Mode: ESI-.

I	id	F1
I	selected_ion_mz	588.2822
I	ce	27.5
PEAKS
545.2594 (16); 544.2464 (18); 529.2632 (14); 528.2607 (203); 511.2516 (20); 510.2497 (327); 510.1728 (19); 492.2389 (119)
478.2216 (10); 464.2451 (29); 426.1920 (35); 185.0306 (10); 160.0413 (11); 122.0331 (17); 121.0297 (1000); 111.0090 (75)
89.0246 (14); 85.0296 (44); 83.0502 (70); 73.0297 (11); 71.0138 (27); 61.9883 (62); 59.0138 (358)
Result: Best ion formula, uncertain: C31H42NO10-. Confidence 0.81.
Annotated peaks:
- m/z 528.2607 C29H38NO8- (C2H4O2 lost)
- m/z 510.2497 C29H36NO7- (C2H6O3 lost)
- m/z 492.2389 C29H34NO6- (C2H8O4 lost)
- m/z 121.0297 C7H5O2-
- m/z 111.0090 C5H3O3-
- m/z 85.0296 C4H5O2-
- m/z 83.0502 C5H7O-
- m/z 59.0138 C2H3O2-

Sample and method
Organism listed for the study: Aconitum carmichaelii
Mass spectrometer: Q Exactive
Dataset: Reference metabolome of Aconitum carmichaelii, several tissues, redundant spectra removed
